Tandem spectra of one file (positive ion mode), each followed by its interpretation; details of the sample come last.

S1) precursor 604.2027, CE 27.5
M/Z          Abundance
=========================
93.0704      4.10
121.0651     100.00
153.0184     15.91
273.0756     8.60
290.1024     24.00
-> Best ion formula, uncertain: C29H34NO13+.
Peaks:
93.0704 C7H9+
121.0651 C8H9O+
153.0184 C7H5O4+
273.0756 C15H13O5+
290.1024 C15H16NO5+

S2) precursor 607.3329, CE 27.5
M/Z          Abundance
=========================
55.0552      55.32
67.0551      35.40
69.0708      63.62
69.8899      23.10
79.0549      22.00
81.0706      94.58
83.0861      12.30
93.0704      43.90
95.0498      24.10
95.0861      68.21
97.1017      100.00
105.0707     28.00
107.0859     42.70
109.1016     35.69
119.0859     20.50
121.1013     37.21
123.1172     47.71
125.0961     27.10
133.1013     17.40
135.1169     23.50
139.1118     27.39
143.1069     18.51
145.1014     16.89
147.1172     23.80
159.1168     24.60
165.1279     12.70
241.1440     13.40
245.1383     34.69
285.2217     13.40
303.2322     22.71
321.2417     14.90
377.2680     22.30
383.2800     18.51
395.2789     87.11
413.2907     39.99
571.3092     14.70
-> Best ion formula, uncertain: C29H51O13+.
Peaks:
55.0552 C4H7+
67.0551 C5H7+
69.0708 C5H9+
79.0549 C6H7+
81.0706 C6H9+
83.0861 C6H11+
93.0704 C7H9+
95.0498 C6H7O+
95.0861 C7H11+
97.1017 C7H13+
105.0707 C8H9+
107.0859 C8H11+
109.1016 C8H13+
119.0859 C9H11+
121.1013 C9H13+
123.1172 C9H15+
125.0961 C8H13O+
133.1013 C10H13+
135.1169 C10H15+
139.1118 C9H15O+
143.1069 C8H15O2+
145.1014 C11H13+
147.1172 C11H15+
159.1168 C12H15+
165.1279 C11H17O+
241.1440 C13H21O4+
245.1383 C12H21O5+
285.2217 C20H29O+
303.2322 C20H31O2+
377.2680 C23H37O4+
383.2800 C22H39O5+
395.2789 C23H39O5+
413.2907 C23H41O6+

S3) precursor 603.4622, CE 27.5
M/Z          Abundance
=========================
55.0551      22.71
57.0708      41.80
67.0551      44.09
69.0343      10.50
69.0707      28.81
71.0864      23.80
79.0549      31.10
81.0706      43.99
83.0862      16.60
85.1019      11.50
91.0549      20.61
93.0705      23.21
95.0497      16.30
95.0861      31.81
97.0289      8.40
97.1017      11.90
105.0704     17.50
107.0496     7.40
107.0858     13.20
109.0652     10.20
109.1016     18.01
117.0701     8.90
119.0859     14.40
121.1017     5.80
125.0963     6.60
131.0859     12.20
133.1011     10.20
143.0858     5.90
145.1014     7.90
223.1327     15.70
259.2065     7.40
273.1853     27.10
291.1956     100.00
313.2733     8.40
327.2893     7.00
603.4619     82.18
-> C37H63O6+; most likely C37H66O8 as [M+H-2H2O]+. No structure assigned.
Peaks:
55.0551 C4H7+
57.0708 C4H9+
67.0551 C5H7+
69.0343 C4H5O+
69.0707 C5H9+
71.0864 C5H11+
79.0549 C6H7+
81.0706 C6H9+
83.0862 C6H11+
85.1019 C6H13+
91.0549 C7H7+
93.0705 C7H9+
95.0497 C6H7O+
95.0861 C7H11+
97.0289 C5H5O2+
97.1017 C7H13+
105.0704 C8H9+
107.0496 C7H7O+
107.0858 C8H11+
109.0652 C7H9O+
109.1016 C8H13+
117.0701 C9H9+
119.0859 C9H11+
121.1017 C9H13+
125.0963 C8H13O+
131.0859 C10H11+
133.1011 C10H13+
143.0858 C11H11+
145.1014 C11H13+
223.1327 C13H19O3+
259.2065 C18H27O+
273.1853 C18H25O2+
291.1956 C18H27O3+
313.2733 C19H37O3+
327.2893 C20H39O3+
603.4619 C37H63O6+ (precursor)

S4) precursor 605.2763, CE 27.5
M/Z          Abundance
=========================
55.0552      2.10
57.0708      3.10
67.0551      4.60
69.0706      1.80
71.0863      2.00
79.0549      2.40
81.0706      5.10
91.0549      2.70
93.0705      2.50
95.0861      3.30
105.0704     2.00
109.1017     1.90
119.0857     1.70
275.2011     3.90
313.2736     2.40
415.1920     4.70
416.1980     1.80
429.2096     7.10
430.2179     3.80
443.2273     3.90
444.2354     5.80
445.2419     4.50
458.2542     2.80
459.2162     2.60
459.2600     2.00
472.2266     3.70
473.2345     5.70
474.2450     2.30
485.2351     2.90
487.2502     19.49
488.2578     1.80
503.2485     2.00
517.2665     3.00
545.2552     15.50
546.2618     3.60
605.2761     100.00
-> Best ion formula, uncertain: C36H37N4O5+.
Peaks:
55.0552 C4H7+
57.0708 C4H9+
67.0551 C5H7+
69.0706 C5H9+
71.0863 C5H11+
79.0549 C6H7+
81.0706 C6H9+
91.0549 C7H7+
93.0705 C7H9+
95.0861 C7H11+
105.0704 C8H9+
109.1017 C8H13+
119.0857 C9H11+
275.2011 C18H27O2+
429.2096 C31H27NO+•
430.2179 C31H28NO+
445.2419 C32H31NO+•
459.2162 C29H31O5+
473.2345 C31H29N4O+
474.2450 C33H32NO2+
485.2351 C32H29N4O+
487.2502 C32H31N4O+
545.2552 C34H33N4O3+ (loss of C2H4O2)
546.2618 C34H34N4O3+•
605.2761 C36H37N4O5+ (precursor)

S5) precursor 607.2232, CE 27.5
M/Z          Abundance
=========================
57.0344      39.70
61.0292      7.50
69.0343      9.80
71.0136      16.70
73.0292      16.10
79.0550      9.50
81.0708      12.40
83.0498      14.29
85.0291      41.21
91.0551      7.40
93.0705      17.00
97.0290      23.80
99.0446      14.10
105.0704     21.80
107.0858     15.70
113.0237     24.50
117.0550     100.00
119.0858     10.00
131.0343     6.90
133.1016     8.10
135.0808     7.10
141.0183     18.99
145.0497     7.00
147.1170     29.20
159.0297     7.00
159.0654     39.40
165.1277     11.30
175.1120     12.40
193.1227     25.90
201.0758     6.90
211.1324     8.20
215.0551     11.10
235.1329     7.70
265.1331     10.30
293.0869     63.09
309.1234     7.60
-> Best ion formula, uncertain: C26H39O16+.
Peaks:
57.0344 C3H5O+
61.0292 C2H5O2+
69.0343 C4H5O+
71.0136 C3H3O2+
73.0292 C3H5O2+
79.0550 C6H7+
81.0708 C6H9+
83.0498 C5H7O+
85.0291 C4H5O2+
91.0551 C7H7+
93.0705 C7H9+
97.0290 C5H5O2+
99.0446 C5H7O2+
105.0704 C8H9+
107.0858 C8H11+
113.0237 C5H5O3+
117.0550 C5H9O3+
119.0858 C9H11+
131.0343 C5H7O4+
133.1016 C10H13+
135.0808 C9H11O+
141.0183 C6H5O4+
145.0497 C6H9O4+
147.1170 C11H15+
159.0297 C6H7O5+
159.0654 C7H11O4+
165.1277 C11H17O+
175.1120 C12H15O+
193.1227 C12H17O2+
201.0758 C9H13O5+
211.1324 C12H19O3+
215.0551 C9H11O6+
235.1329 C14H19O3+
293.0869 C11H17O9+

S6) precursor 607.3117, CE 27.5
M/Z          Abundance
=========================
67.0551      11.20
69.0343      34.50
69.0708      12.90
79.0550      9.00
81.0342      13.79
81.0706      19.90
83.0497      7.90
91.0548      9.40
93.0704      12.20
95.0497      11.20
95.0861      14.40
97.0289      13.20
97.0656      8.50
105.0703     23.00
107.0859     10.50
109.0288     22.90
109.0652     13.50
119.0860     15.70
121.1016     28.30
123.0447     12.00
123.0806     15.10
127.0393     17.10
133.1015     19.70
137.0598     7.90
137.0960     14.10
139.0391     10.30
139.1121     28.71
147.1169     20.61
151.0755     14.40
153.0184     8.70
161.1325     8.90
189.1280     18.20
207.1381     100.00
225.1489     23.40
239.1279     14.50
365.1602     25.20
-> Best ion formula, uncertain: C32H47O11+.
Peaks:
67.0551 C5H7+
69.0343 C4H5O+
69.0708 C5H9+
79.0550 C6H7+
81.0342 C5H5O+
81.0706 C6H9+
83.0497 C5H7O+
91.0548 C7H7+
93.0704 C7H9+
95.0497 C6H7O+
95.0861 C7H11+
97.0289 C5H5O2+
97.0656 C6H9O+
105.0703 C8H9+
107.0859 C8H11+
109.0288 C6H5O2+
109.0652 C7H9O+
119.0860 C9H11+
121.1016 C9H13+
123.0447 C7H7O2+
123.0806 C8H11O+
127.0393 C6H7O3+
133.1015 C10H13+
137.0598 C8H9O2+
137.0960 C9H13O+
139.0391 C7H7O3+
139.1121 C9H15O+
147.1169 C11H15+
151.0755 C9H11O2+
153.0184 C7H5O4+
161.1325 C12H17+
189.1280 C13H17O+
207.1381 C13H19O2+
225.1489 C13H21O3+
239.1279 C13H19O4+
365.1602 C19H25O7+

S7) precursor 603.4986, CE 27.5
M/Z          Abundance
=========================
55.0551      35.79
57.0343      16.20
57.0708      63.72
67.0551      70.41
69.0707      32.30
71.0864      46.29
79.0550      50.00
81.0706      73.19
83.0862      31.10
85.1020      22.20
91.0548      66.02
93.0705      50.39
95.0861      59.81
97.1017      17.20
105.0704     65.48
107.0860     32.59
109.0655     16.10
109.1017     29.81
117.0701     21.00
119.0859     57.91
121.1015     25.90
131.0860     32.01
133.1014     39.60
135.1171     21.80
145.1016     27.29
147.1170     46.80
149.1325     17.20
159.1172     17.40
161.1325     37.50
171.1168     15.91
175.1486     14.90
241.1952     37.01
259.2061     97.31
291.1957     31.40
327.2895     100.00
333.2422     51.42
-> Best ion formula, uncertain: C38H67O5+.
Peaks:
55.0551 C4H7+
57.0343 C3H5O+
57.0708 C4H9+
67.0551 C5H7+
69.0707 C5H9+
71.0864 C5H11+
79.0550 C6H7+
81.0706 C6H9+
83.0862 C6H11+
85.1020 C6H13+
91.0548 C7H7+
93.0705 C7H9+
95.0861 C7H11+
97.1017 C7H13+
105.0704 C8H9+
107.0860 C8H11+
109.0655 C7H9O+
109.1017 C8H13+
117.0701 C9H9+
119.0859 C9H11+
121.1015 C9H13+
131.0860 C10H11+
133.1014 C10H13+
135.1171 C10H15+
145.1016 C11H13+
147.1170 C11H15+
149.1325 C11H17+
159.1172 C12H15+
161.1325 C12H17+
171.1168 C13H15+
175.1486 C13H19+
241.1952 C18H25+
259.2061 C18H27O+
291.1957 C18H27O3+
327.2895 C20H39O3+
333.2422 C21H33O3+

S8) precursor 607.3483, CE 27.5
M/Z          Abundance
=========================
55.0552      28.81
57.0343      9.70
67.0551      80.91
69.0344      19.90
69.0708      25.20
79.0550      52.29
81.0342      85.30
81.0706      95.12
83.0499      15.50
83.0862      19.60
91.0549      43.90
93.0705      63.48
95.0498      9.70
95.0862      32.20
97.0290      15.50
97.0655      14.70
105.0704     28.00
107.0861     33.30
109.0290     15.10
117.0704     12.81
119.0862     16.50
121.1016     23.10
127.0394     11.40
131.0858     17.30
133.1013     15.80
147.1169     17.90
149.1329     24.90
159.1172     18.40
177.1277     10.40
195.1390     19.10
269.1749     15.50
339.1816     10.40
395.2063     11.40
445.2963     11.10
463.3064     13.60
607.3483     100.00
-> Best ion formula, uncertain: C33H51O10+.
Peaks:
55.0552 C4H7+
57.0343 C3H5O+
67.0551 C5H7+
69.0344 C4H5O+
69.0708 C5H9+
79.0550 C6H7+
81.0342 C5H5O+
81.0706 C6H9+
83.0499 C5H7O+
83.0862 C6H11+
91.0549 C7H7+
93.0705 C7H9+
95.0498 C6H7O+
95.0862 C7H11+
97.0290 C5H5O2+
97.0655 C6H9O+
105.0704 C8H9+
107.0861 C8H11+
109.0290 C6H5O2+
117.0704 C9H9+
119.0862 C9H11+
121.1016 C9H13+
127.0394 C6H7O3+
131.0858 C10H11+
133.1013 C10H13+
147.1169 C11H15+
149.1329 C11H17+
159.1172 C12H15+
177.1277 C12H17O+
195.1390 C12H19O2+
269.1749 C15H25O4+
339.1816 C18H27O6+
395.2063 C21H31O7+
445.2963 C27H41O5+
463.3064 C27H43O6+
607.3483 C33H51O10+ (precursor)

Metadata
Source given for the study: Calliandra haematocephala
Instrument: Q Exactive
Title: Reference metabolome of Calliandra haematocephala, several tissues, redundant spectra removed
